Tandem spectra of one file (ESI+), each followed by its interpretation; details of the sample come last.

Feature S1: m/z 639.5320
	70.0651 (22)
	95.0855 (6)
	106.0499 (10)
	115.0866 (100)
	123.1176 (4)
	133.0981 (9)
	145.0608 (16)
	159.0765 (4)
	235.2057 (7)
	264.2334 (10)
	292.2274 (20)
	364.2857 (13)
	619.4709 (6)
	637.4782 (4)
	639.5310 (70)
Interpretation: C37H71N2O6+; most likely C37H70N2O6 as [M+H]+. No structure assigned. Eluted at 19.5 min.
Peaks: 70.0651 C4H8N+ | 95.0855 C7H11+ | 106.0499 C3H8NO3+ | 115.0866 C5H11N2O+ | 133.0981 C5H13N2O2+ | 145.0608 C5H9N2O3+ | 159.0765 C6H11N2O3+ | 235.2057 C16H27O+ | 264.2334 C17H30NO+ | 292.2274 C18H30NO2+ | 364.2857 C22H38NO3+ | 639.5310 C37H71N2O6+ precursor

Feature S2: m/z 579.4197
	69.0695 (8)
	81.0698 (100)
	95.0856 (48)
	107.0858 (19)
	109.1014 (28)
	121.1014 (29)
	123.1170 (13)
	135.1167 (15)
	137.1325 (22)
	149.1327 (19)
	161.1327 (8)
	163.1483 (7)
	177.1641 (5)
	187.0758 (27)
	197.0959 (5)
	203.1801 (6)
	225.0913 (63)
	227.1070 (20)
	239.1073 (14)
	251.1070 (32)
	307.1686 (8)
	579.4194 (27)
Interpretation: Tentative composition C41H55O2+. Eluted at 21.3 min.
Peaks: 69.0695 C5H9+ | 81.0698 C6H9+ | 95.0856 C7H11+ | 107.0858 C8H11+ | 109.1014 C8H13+ | 121.1014 C9H13+ | 123.1170 C9H15+ | 135.1167 C10H15+ | 137.1325 C10H17+ | 149.1327 C11H17+ | 161.1327 C12H17+ | 163.1483 C12H19+ | 177.1641 C13H21+ | 187.0758 C12H11O2+ | 197.0959 C14H13O+ | 203.1801 C15H23+ | 225.0913 C15H13O2+ | 227.1070 C15H15O2+ | 239.1073 C16H15O2+ | 251.1070 C17H15O2+ | 307.1686 C21H23O2+ | 579.4194 C41H55O2+ precursor

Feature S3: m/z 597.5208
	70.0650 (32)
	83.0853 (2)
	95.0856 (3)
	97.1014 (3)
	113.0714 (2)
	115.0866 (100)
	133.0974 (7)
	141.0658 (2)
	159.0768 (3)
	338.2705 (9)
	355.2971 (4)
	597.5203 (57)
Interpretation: C35H69N2O5+; most likely C35H68N2O5 as [M+H]+. No structure assigned. Class: Carboxylic acids and derivatives. Eluted at 21.6 min.
Ranked candidates for C35H68N2O5 [M+H]+: CCCCCCCCCCCCC(CC(=O)NC(CCCN)C(=O)O)OC(=O)CCCCCCCCCCCC(C)C (in silico) 0.10 | CC(C)CCCCCCCCCCCC(=O)OC(CCCCCCCCCC(C)C)CC(=O)NC(CCCN)C(=O)O (in silico) 0.05 | CCCCCCCCCCCCCCC(=O)OC(CCCCCCC)CCCCCCC(=O)NC(CCCN)C(=O)O 0.03 | 5-amino-2-(9-undecanoyloxynonadecanoylamino)pentanoic acid, CCCCCCCCCCC(=O)OC(CCCCCCCCCC)CCCCCCCC(=O)NC(CCCN)C(=O)O 0.03 | not listed 0.79
Peaks: 70.0650 C4H8N+ | 115.0866 C5H11N2O+ | 133.0974 C5H13N2O2+ | 338.2705 C20H36NO3+ | 597.5203 C35H69N2O5+ precursor

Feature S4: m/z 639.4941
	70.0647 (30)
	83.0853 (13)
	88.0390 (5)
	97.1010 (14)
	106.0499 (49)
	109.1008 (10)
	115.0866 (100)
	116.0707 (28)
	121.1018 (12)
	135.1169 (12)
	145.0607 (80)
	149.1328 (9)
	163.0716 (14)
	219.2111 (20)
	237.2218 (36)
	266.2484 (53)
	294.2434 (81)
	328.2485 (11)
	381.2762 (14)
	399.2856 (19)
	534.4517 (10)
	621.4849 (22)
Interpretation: C36H67N2O7+; most likely C36H66N2O7 as [M+H]+. No structure assigned. Class: Carboxylic acids and derivatives. Eluted at 20.2 min.
Ranked candidates for C36H66N2O7 [M+H]+: CC(C)CCCCCCCC=CCCC(=O)OC(CCCCCCCCCCC(C)C)CC(=O)NCC(=O)NC(CO)C(=O)O 0.19 | CCCCCC=CCCCCCCCC(=O)OC(CCCCCCCC)CCCCCCC(=O)NCC(=O)NC(CO)C(=O)O 0.12 | not listed 0.69
Peaks: 70.0647 C4H8N+ | 83.0853 C6H11+ | 88.0390 C3H6NO2+ | 97.1010 C7H13+ | 106.0499 C3H8NO3+ | 109.1008 C8H13+ | 115.0866 C5H11N2O+ | 116.0707 C5H10NO2+ | 121.1018 C9H13+ | 135.1169 C10H15+ | 145.0607 C5H9N2O3+ | 149.1328 C11H17+ | 163.0716 C5H11N2O4+ | 219.2111 C16H27+ | 237.2218 C16H29O+ | 266.2484 C17H32NO+ | 294.2434 C18H32NO2+ | 328.2485 C18H34NO4+ | 381.2762 C21H37N2O4+ | 399.2856 C21H39N2O5+ | 534.4517 C33H60NO4+ | 621.4849 C36H65N2O6+ (H2O lost)

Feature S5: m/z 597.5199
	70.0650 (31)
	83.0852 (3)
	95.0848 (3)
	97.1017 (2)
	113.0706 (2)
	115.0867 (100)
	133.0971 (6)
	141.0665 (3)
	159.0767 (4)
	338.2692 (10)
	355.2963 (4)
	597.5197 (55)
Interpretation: C35H69N2O5+; most likely C35H68N2O5 as [M+H]+. No structure assigned. Class: Carboxylic acids and derivatives. Eluted at 21.3 min.
Ranked candidates for C35H68N2O5 [M+H]+: CCCCCCCCCCCCC(CC(=O)NC(CCCN)C(=O)O)OC(=O)CCCCCCCCCCCC(C)C (in silico) 0.10 | CC(C)CCCCCCCCCCCC(=O)OC(CCCCCCCCCC(C)C)CC(=O)NC(CCCN)C(=O)O (in silico) 0.05 | CCCCCCCCCCCCCCC(=O)OC(CCCCCCC)CCCCCCC(=O)NC(CCCN)C(=O)O 0.03 | 5-amino-2-(9-undecanoyloxynonadecanoylamino)pentanoic acid, CCCCCCCCCCC(=O)OC(CCCCCCCCCC)CCCCCCCC(=O)NC(CCCN)C(=O)O 0.03 | not listed 0.79
Peaks: 70.0650 C4H8N+ | 115.0867 C5H11N2O+ | 133.0971 C5H13N2O2+ | 159.0767 C6H11N2O3+ | 338.2692 C20H36NO3+ | 355.2963 C20H39N2O3+ | 597.5197 C35H69N2O5+ precursor

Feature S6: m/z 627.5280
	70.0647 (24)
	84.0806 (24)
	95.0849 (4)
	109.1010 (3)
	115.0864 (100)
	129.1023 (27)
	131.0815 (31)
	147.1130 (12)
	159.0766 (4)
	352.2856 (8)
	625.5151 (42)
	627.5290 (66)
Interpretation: Tentative composition C36H71N2O6+. Eluted at 18.5 min.
Peaks: 70.0647 C4H8N+ | 84.0806 C5H10N+ | 95.0849 C7H11+ | 115.0864 C5H11N2O+ | 129.1023 C6H13N2O+ | 131.0815 C5H11N2O2+ | 147.1130 C6H15N2O2+ | 159.0766 C6H11N2O3+ | 352.2856 C21H38NO3+ | 627.5290 C36H71N2O6+ precursor

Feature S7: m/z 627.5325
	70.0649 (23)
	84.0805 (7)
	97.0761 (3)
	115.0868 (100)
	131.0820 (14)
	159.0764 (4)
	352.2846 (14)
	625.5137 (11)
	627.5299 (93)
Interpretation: Tentative composition C36H71N2O6+. Eluted at 19.0 min.
Peaks: 70.0649 C4H8N+ | 84.0805 C5H10N+ | 115.0868 C5H11N2O+ | 131.0820 C5H11N2O2+ | 159.0764 C6H11N2O3+ | 352.2846 C21H38NO3+ | 627.5299 C36H71N2O6+ precursor

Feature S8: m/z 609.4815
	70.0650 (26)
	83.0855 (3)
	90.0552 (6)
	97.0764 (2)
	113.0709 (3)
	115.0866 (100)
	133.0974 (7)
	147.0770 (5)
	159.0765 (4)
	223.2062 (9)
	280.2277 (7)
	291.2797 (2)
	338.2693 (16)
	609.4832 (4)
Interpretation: C35H65N2O6+; most likely C35H64N2O6 as [M+H]+. No structure assigned. Class: Carboxylic acids and derivatives. Eluted at 20.1 min.
Peaks: 70.0650 C4H8N+ | 90.0552 C3H8NO2+ | 115.0866 C5H11N2O+ | 133.0974 C5H13N2O2+ | 147.0770 C5H11N2O3+ | 159.0765 C6H11N2O3+ | 223.2062 C15H27O+ | 280.2277 C17H30NO2+ | 338.2693 C20H36NO3+ | 609.4832 C35H65N2O6+ precursor

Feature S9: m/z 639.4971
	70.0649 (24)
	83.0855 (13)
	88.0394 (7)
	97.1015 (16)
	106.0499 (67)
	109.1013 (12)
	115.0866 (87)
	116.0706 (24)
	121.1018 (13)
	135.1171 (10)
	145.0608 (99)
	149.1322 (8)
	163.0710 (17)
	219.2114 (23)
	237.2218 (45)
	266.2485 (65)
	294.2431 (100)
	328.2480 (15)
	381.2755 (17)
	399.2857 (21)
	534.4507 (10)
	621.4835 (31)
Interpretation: C36H67N2O7+; most likely C36H66N2O7 as [M+H]+. No structure assigned. Class: Carboxylic acids and derivatives. Eluted at 20.2 min.
Ranked candidates for C36H66N2O7 [M+H]+: CC(C)CCCCCCCC=CCCC(=O)OC(CCCCCCCCCCC(C)C)CC(=O)NCC(=O)NC(CO)C(=O)O 0.30 | CCCCCC=CCCCCCCCC(=O)OC(CCCCCCCC)CCCCCCC(=O)NCC(=O)NC(CO)C(=O)O 0.11 | not listed 0.59
Peaks: 70.0649 C4H8N+ | 83.0855 C6H11+ | 88.0394 C3H6NO2+ | 97.1015 C7H13+ | 106.0499 C3H8NO3+ | 109.1013 C8H13+ | 115.0866 C5H11N2O+ | 116.0706 C5H10NO2+ | 121.1018 C9H13+ | 135.1171 C10H15+ | 145.0608 C5H9N2O3+ | 149.1322 C11H17+ | 163.0710 C5H11N2O4+ | 219.2114 C16H27+ | 237.2218 C16H29O+ | 266.2485 C17H32NO+ | 294.2431 C18H32NO2+ | 328.2480 C18H34NO4+ | 381.2755 C21H37N2O4+ | 399.2857 C21H39N2O5+ | 534.4507 C33H60NO4+ | 621.4835 C36H65N2O6+ (H2O lost)

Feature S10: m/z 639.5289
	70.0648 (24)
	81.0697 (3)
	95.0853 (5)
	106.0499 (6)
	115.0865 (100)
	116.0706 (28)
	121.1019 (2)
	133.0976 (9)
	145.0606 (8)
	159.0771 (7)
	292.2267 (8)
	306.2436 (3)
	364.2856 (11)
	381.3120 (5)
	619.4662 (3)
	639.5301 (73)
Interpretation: C37H71N2O6+; most likely C37H70N2O6 as [M+H]+. No structure assigned. A better scan would help confirm this. Eluted at 19.4 min.
Peaks: 70.0648 C4H8N+ | 95.0853 C7H11+ | 106.0499 C3H8NO3+ | 115.0865 C5H11N2O+ | 116.0706 C5H10NO2+ | 133.0976 C5H13N2O2+ | 145.0606 C5H9N2O3+ | 159.0771 C6H11N2O3+ | 292.2267 C18H30NO2+ | 364.2856 C22H38NO3+ | 381.3120 C22H41N2O3+ | 639.5301 C37H71N2O6+ precursor

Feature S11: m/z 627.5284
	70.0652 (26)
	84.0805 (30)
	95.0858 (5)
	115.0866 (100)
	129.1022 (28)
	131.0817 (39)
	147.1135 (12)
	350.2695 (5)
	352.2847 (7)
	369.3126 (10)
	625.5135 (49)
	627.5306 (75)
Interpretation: Tentative composition C36H71N2O6+. Eluted at 18.6 min.
Peaks: 70.0652 C4H8N+ | 84.0805 C5H10N+ | 95.0858 C7H11+ | 115.0866 C5H11N2O+ | 129.1022 C6H13N2O+ | 131.0817 C5H11N2O2+ | 147.1135 C6H15N2O2+ | 352.2847 C21H38NO3+ | 369.3126 C21H41N2O3+ | 627.5306 C36H71N2O6+ precursor

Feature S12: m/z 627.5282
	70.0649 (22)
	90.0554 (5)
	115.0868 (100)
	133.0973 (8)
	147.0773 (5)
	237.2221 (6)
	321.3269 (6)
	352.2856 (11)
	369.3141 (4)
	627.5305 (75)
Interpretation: Tentative composition C36H71N2O6+. Class: Carboxylic acids and derivatives. Eluted at 21.2 min.
Peaks: 70.0649 C4H8N+ | 90.0554 C3H8NO2+ | 115.0868 C5H11N2O+ | 133.0973 C5H13N2O2+ | 147.0773 C5H11N2O3+ | 237.2221 C16H29O+ | 321.3269 C21H41N2+ | 352.2856 C21H38NO3+ | 627.5305 C36H71N2O6+ precursor

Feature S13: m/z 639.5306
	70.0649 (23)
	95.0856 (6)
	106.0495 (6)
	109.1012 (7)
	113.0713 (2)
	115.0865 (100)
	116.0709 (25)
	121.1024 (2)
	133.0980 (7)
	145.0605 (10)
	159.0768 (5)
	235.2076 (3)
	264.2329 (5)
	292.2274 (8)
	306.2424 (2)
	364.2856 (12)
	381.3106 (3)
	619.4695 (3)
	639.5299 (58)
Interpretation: C37H71N2O6+; most likely C37H70N2O6 as [M+H]+. No structure assigned. A better scan would help confirm this. Eluted at 19.4 min.
Peaks: 70.0649 C4H8N+ | 95.0856 C7H11+ | 106.0495 C3H8NO3+ | 109.1012 C8H13+ | 115.0865 C5H11N2O+ | 116.0709 C5H10NO2+ | 133.0980 C5H13N2O2+ | 145.0605 C5H9N2O3+ | 159.0768 C6H11N2O3+ | 264.2329 C17H30NO+ | 292.2274 C18H30NO2+ | 364.2856 C22H38NO3+ | 639.5299 C37H71N2O6+ precursor

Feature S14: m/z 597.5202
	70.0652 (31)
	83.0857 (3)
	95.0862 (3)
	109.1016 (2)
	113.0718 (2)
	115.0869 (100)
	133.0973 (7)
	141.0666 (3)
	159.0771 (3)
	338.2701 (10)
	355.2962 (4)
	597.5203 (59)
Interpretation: C35H69N2O5+; most likely C35H68N2O5 as [M+H]+. No structure assigned. Class: Carboxylic acids and derivatives. Eluted at 21.6 min.
Ranked candidates for C35H68N2O5 [M+H]+: CCCCCCCCCCCCC(CC(=O)NC(CCCN)C(=O)O)OC(=O)CCCCCCCCCCCC(C)C (in silico) 0.10 | CC(C)CCCCCCCCCCCC(=O)OC(CCCCCCCCCC(C)C)CC(=O)NC(CCCN)C(=O)O (in silico) 0.05 | CCCCCCCCCCCCCCC(=O)OC(CCCCCCC)CCCCCCC(=O)NC(CCCN)C(=O)O 0.03 | 5-amino-2-(9-undecanoyloxynonadecanoylamino)pentanoic acid, CCCCCCCCCCC(=O)OC(CCCCCCCCCC)CCCCCCCC(=O)NC(CCCN)C(=O)O 0.03 | not listed 0.79
Peaks: 70.0652 C4H8N+ | 115.0869 C5H11N2O+ | 133.0973 C5H13N2O2+ | 338.2701 C20H36NO3+ | 355.2962 C20H39N2O3+ | 597.5203 C35H69N2O5+ precursor

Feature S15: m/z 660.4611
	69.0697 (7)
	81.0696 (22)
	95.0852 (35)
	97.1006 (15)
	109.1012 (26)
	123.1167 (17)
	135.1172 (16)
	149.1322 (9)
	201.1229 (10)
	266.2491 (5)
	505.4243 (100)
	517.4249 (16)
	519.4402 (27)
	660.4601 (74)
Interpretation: Tentative composition C37H67KNO6+. This ion alone may not settle the call. Eluted at 18.7 min.
Peaks: 69.0697 C5H9+ | 81.0696 C6H9+ | 95.0852 C7H11+ | 97.1006 C7H13+ | 109.1012 C8H13+ | 123.1167 C9H15+ | 135.1172 C10H15+ | 149.1322 C11H17+ | 266.2491 C17H32NO+ | 505.4243 C32H57O4+ | 517.4249 C33H57O4+ | 519.4402 C33H59O4+ | 660.4601 C37H67KNO6+ precursor

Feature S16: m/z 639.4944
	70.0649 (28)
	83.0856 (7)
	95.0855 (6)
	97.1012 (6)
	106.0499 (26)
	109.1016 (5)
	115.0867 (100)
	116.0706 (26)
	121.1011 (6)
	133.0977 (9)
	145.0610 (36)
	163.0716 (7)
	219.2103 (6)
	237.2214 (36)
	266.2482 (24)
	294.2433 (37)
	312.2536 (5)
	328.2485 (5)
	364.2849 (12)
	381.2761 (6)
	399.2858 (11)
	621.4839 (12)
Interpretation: C36H67N2O7+; most likely C36H66N2O7 as [M+H]+. No structure assigned. Class: Carboxylic acids and derivatives. Eluted at 20.4 min.
Ranked candidates for C36H66N2O7 [M+H]+: CC(C)CCCCCCCC=CCCC(=O)OC(CCCCCCCCCCC(C)C)CC(=O)NCC(=O)NC(CO)C(=O)O 0.19 | CCCCCC=CCCCCCCCC(=O)OC(CCCCCCCC)CCCCCCC(=O)NCC(=O)NC(CO)C(=O)O 0.12 | not listed 0.69
Peaks: 70.0649 C4H8N+ | 83.0856 C6H11+ | 95.0855 C7H11+ | 97.1012 C7H13+ | 106.0499 C3H8NO3+ | 109.1016 C8H13+ | 115.0867 C5H11N2O+ | 116.0706 C5H10NO2+ | 121.1011 C9H13+ | 133.0977 C5H13N2O2+ | 145.0610 C5H9N2O3+ | 163.0716 C5H11N2O4+ | 219.2103 C16H27+ | 237.2214 C16H29O+ | 266.2482 C17H32NO+ | 294.2433 C18H32NO2+ | 312.2536 C18H34NO3+ | 328.2485 C18H34NO4+ | 364.2849 C22H38NO3+ | 381.2761 C21H37N2O4+ | 399.2858 C21H39N2O5+ | 621.4839 C36H65N2O6+ (H2O lost)

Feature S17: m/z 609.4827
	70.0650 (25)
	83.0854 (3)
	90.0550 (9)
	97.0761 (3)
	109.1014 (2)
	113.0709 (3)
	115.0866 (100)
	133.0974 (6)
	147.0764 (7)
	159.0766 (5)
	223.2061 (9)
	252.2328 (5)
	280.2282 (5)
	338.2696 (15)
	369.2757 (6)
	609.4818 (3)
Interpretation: C35H65N2O6+; most likely C35H64N2O6 as [M+H]+. No structure assigned. Class: Carboxylic acids and derivatives. Eluted at 20.1 min.
Peaks: 70.0650 C4H8N+ | 90.0550 C3H8NO2+ | 115.0866 C5H11N2O+ | 133.0974 C5H13N2O2+ | 147.0764 C5H11N2O3+ | 159.0766 C6H11N2O3+ | 223.2061 C15H27O+ | 252.2328 C16H30NO+ | 280.2282 C17H30NO2+ | 338.2696 C20H36NO3+ | 369.2757 C20H37N2O4+ | 609.4818 C35H65N2O6+ precursor

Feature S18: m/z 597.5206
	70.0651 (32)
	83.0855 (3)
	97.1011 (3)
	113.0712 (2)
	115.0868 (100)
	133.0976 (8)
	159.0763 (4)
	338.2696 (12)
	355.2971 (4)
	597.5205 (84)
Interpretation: C35H69N2O5+; most likely C35H68N2O5 as [M+H]+. No structure assigned. Class: Carboxylic acids and derivatives. Eluted at 21.4 min.
Ranked candidates for C35H68N2O5 [M+H]+: CCCCCCCCCCCCC(CC(=O)NC(CCCN)C(=O)O)OC(=O)CCCCCCCCCCCC(C)C (in silico) 0.10 | CC(C)CCCCCCCCCCCC(=O)OC(CCCCCCCCCC(C)C)CC(=O)NC(CCCN)C(=O)O (in silico) 0.05 | CCCCCCCCCCCCCCC(=O)OC(CCCCCCC)CCCCCCC(=O)NC(CCCN)C(=O)O 0.03 | 5-amino-2-(9-undecanoyloxynonadecanoylamino)pentanoic acid, CCCCCCCCCCC(=O)OC(CCCCCCCCCC)CCCCCCCC(=O)NC(CCCN)C(=O)O 0.03 | not listed 0.79
Peaks: 70.0651 C4H8N+ | 115.0868 C5H11N2O+ | 133.0976 C5H13N2O2+ | 159.0763 C6H11N2O3+ | 338.2696 C20H36NO3+ | 355.2971 C20H39N2O3+ | 597.5205 C35H69N2O5+ precursor

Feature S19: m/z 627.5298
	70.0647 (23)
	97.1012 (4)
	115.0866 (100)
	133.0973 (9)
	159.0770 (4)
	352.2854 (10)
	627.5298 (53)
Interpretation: Tentative composition C36H71N2O6+. Class: Carboxylic acids and derivatives. Eluted at 21.4 min.
Peaks: 70.0647 C4H8N+ | 115.0866 C5H11N2O+ | 133.0973 C5H13N2O2+ | 352.2854 C21H38NO3+ | 627.5298 C36H71N2O6+ precursor

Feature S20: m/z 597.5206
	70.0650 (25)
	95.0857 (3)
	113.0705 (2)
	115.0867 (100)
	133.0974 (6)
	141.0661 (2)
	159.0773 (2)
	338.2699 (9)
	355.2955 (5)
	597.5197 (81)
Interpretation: C35H69N2O5+; most likely C35H68N2O5 as [M+H]+. No structure assigned. Class: Carboxylic acids and derivatives. Eluted at 21.3 min.
Ranked candidates for C35H68N2O5 [M+H]+: CCCCCCCCCCCCC(CC(=O)NC(CCCN)C(=O)O)OC(=O)CCCCCCCCCCCC(C)C (in silico) 0.10 | CC(C)CCCCCCCCCCCC(=O)OC(CCCCCCCCCC(C)C)CC(=O)NC(CCCN)C(=O)O (in silico) 0.05 | CCCCCCCCCCCCCCC(=O)OC(CCCCCCC)CCCCCCC(=O)NC(CCCN)C(=O)O 0.03 | 5-amino-2-(9-undecanoyloxynonadecanoylamino)pentanoic acid, CCCCCCCCCCC(=O)OC(CCCCCCCCCC)CCCCCCCC(=O)NC(CCCN)C(=O)O 0.03 | not listed 0.79
Peaks: 70.0650 C4H8N+ | 115.0867 C5H11N2O+ | 133.0974 C5H13N2O2+ | 338.2699 C20H36NO3+ | 355.2955 C20H39N2O3+ | 597.5197 C35H69N2O5+ precursor

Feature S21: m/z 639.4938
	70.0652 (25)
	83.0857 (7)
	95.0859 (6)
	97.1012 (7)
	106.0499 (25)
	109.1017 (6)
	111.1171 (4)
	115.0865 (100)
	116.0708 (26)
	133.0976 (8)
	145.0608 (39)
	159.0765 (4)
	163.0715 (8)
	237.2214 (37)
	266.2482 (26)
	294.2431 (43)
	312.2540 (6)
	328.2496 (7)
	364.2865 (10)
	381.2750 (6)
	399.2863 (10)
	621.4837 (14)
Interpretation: C36H67N2O7+; most likely C36H66N2O7 as [M+H]+. No structure assigned. Class: Carboxylic acids and derivatives. Eluted at 20.4 min.
Ranked candidates for C36H66N2O7 [M+H]+: CC(C)CCCCCCCC=CCCC(=O)OC(CCCCCCCCCCC(C)C)CC(=O)NCC(=O)NC(CO)C(=O)O 0.19 | CCCCCC=CCCCCCCCC(=O)OC(CCCCCCCC)CCCCCCC(=O)NCC(=O)NC(CO)C(=O)O 0.12 | not listed 0.69
Peaks: 70.0652 C4H8N+ | 83.0857 C6H11+ | 95.0859 C7H11+ | 97.1012 C7H13+ | 106.0499 C3H8NO3+ | 109.1017 C8H13+ | 115.0865 C5H11N2O+ | 116.0708 C5H10NO2+ | 133.0976 C5H13N2O2+ | 145.0608 C5H9N2O3+ | 163.0715 C5H11N2O4+ | 237.2214 C16H29O+ | 266.2482 C17H32NO+ | 294.2431 C18H32NO2+ | 312.2540 C18H34NO3+ | 328.2496 C18H34NO4+ | 364.2865 C22H38NO3+ | 381.2750 C21H37N2O4+ | 399.2863 C21H39N2O5+ | 621.4837 C36H65N2O6+ (H2O lost)

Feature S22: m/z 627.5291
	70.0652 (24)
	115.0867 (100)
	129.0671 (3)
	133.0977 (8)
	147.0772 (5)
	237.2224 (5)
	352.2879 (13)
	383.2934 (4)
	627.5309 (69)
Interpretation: Tentative composition C36H71N2O6+. Class: Carboxylic acids and derivatives. Eluted at 21.2 min.
Peaks: 70.0652 C4H8N+ | 115.0867 C5H11N2O+ | 133.0977 C5H13N2O2+ | 147.0772 C5H11N2O3+ | 237.2224 C16H29O+ | 627.5309 C36H71N2O6+ precursor

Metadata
Sample origin: Tenacibaculum
Acquired on: impact II
Study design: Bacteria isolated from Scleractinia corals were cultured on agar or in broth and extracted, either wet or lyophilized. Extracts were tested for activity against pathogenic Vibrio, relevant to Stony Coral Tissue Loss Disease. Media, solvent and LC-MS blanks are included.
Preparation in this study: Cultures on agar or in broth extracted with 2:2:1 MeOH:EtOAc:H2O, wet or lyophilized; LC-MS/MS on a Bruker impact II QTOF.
Medium: agar
Strain: Cn-5-1
Extract: Lyophilized
Data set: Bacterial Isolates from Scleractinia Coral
